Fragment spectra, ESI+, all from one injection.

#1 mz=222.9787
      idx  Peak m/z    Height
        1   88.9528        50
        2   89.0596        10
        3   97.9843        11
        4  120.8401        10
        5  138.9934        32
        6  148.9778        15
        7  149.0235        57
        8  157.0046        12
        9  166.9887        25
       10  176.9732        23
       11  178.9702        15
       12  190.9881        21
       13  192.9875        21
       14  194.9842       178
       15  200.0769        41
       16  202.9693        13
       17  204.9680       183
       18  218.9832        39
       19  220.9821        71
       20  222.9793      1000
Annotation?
Reads as inorganic or metal-containing ion. Confidence 0.80. RT = 0.6 min

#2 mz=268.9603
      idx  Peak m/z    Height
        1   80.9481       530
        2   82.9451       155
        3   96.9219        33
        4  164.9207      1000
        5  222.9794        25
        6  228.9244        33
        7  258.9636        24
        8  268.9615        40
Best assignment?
Reads as inorganic or metal-containing ion. Confidence 0.80. RT = 0.6 min

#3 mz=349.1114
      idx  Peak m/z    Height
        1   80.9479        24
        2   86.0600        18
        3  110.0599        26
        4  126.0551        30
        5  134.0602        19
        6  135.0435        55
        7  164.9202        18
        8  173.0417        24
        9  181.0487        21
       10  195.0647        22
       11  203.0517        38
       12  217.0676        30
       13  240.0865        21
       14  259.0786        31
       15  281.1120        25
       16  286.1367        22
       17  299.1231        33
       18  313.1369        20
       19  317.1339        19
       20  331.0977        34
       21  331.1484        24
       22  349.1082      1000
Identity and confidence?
Small ions: 126.0551 C6H8NO2+, 110.0599 C6H8NO+, 86.0600 C4H8NO+. RT = 0.7 min

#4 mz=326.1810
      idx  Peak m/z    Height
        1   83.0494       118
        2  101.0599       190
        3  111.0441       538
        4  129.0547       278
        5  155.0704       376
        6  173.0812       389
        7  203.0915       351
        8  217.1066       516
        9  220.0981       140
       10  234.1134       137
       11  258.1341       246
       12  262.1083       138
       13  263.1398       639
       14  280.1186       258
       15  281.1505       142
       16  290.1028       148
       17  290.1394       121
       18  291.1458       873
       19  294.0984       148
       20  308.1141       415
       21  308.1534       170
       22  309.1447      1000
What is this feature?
Tentative composition C13H28NO8+. Another ion of the same compound would help confirm this. RT = 3.6 min

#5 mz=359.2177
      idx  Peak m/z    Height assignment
        1  100.0758       716 C5H10NO+
        2  101.0597        53 C5H9O2+
        3  109.0650        54  C7H9O+
        4  114.0914      1000 C6H12NO+
        5  147.0802        49 C10H11O+
        6  163.0755        48 C10H11O2+
        7  175.0757        55 C11H11O2+
        8  177.0916        60 C11H13O2+
        9  189.0907        44 C12H13O2+
       10  217.0861        55
       11  242.1400       174
       12  245.0802        46
       13  259.0979        44
       14  263.0928        47
       15  277.1076        67
       16  278.1093        76
       17  296.1167        69
       18  306.1030        73
       19  314.1244        47
       20  324.1145       164
       21  324.1507        54
       22  342.1230        79
Identity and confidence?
Ion C17H31N2O6+, likely [M+H]+ of C17H30N2O6; structure open. Likely class: Carboxylic acids and derivatives. Confidence 0.90. RT = 4.1 min.
Ranked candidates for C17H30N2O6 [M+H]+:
O=C(O)CCCCCNC(=O)CCCCC(=O)NCCCCC(=O)O (in silico): 0.15
other: 0.85

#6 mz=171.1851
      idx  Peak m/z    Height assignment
        1   83.0858        39
        2   86.0965        42 C5H12N+ (C5H11N lost)
        3   88.9527        73
        4   89.0711        67
        5   93.0697        22
        6  100.1122      1000 C6H14N+ (C4H9N lost)
        7  111.0804        23
        8  113.1074       168 C6H13N2+ (C4H10 lost)
        9  128.1435        24
       10  142.1466       530
       11  171.1859       127 precursor
Best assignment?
Ion C10H23N2+, likely [M+H]+ of C10H22N2; structure open. Confidence 0.87. RT = 7.9 min.
Ranked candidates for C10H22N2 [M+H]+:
N,N,N',N'-tetraethylethene-1,2-diamine, CCN(C=CN(CC)CC)CC: 0.17
other: 0.83

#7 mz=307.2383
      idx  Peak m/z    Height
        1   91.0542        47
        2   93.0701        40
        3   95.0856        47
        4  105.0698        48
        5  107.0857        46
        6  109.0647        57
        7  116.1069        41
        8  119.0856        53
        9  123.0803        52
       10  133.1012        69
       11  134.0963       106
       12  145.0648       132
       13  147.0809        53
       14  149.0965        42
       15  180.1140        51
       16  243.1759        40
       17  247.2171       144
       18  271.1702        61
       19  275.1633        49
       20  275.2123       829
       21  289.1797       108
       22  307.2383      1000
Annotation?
Mass differences fit CH4O to 275.2123, C2H4O2 to 247.2171. Small ions: 149.0965 C10H13O+, 134.0963 C9H12N+, 133.1012 C10H13+, 123.0803 C8H11O+, 119.0856 C9H11+, 109.0647 C7H9O+, 107.0857 C8H11+, 105.0698 C8H9+, 95.0856 C7H11+, 91.0542 C7H7+. Tentative formulas, best first: C18H31N2O2+, score 0.47. RT = 8.1 min

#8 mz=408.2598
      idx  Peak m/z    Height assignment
        1   93.0698        38
        2   95.0858        43  C7H11+
        3  107.0862        42  C8H11+
        4  109.1017        36
        5  111.0444        32
        6  114.0914        48
        7  117.0548      1000 C5H9O3+
        8  123.1163        34
        9  130.8971        37
       10  149.0966        39
       11  153.0912        58 C9H13O2+
       12  155.0698        59 C8H11O3+
       13  157.1224        31
       14  179.1069        37
       15  187.0968       142 C9H15O4+
       16  199.1331        52 C11H19O3+
       17  271.1917        70
       18  315.1802        63 C16H27O6+ (C3H11NO2 lost)
       19  327.1977        43
       20  345.2052        67
       21  373.2019        64
       22  391.2139        41
What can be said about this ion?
Ion C19H38NO8+, likely [M+NH4]+ of C19H34O8; structure open. This scan alone may not settle the call. Confidence 0.92. RT = 8.9 min

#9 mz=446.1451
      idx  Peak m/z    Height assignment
        1   81.0701        88   C6H9+
        2   93.0699        71   C7H9+
        3   95.0854       134  C7H11+
        4   99.0439       195 C5H7O2+
        5  107.0858        84  C8H11+
        6  109.0649        61  C7H9O+
        7  109.1015        91  C8H13+
        8  119.0855       127  C9H11+
        9  133.1013        61 C10H13+
       10  135.0803        71 C9H11O+
       11  137.0962        68 C9H13O+
       12  149.0235       201 C8H5O3+
       13  149.0962        62 C10H13O+
       14  153.0917        68 C9H13O2+
       15  193.0496       186 C10H9O4+
       16  207.1376        64 C13H19O2+
       17  341.0658       188 C18H13O7+
       18  359.0761        93 C18H15O8+ (C4H9NO lost)
       19  385.0917       462 C20H17O8+ (C2H7NO lost)
       20  401.2187       100
       21  410.2599       164
       22  429.1164      1000
Which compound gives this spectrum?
Ion C22H24NO9+, likely [M+NH4]+ of C22H20O9; structure open. Confidence 0.94. RT = 9.8 min.
Ranked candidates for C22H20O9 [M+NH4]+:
O=C1OCCOCCOC(=O)c2ccc(cc2)C(=O)OCCOC(=O)c2ccc1cc2: 0.26
O=C1OCCOCCOC(=O)c2cccc(c2)C(=O)OCCOC(=O)c2cccc1c2: 0.12
O=C1OCCOCCOC(=O)c2ccccc2C(=O)OCCOC(=O)c2ccccc21: 0.09
other: 0.53

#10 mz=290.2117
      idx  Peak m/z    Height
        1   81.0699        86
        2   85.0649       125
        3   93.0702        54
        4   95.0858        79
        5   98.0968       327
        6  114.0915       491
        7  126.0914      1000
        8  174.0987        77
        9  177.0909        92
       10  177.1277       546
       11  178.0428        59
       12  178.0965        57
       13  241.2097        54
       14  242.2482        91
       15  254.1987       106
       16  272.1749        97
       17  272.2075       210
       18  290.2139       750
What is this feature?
Tentative formulas, best first: C18H28NO2+, score 0.85. The first would be C18H27NO2 as [M+H]+. If C18H28NO2+: fragment formulas: 177.1277 C12H17O+, 177.0909 C11H13O2+, 126.0914 C7H12NO+, 114.0915 C6H12NO+, 98.0968 C6H12N+, 95.0858 C7H11+, 93.0702 C7H9+, 85.0649 C5H9O+, 81.0699 C6H9+. RT = 10.3 min

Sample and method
Source given for the study: environmental samples
Mass spectrometer: Q Exactive
Setting: coral reef
Material: reef water dissolved organic matter
Data set: Moorea2021 Diel PearlJam Recharge
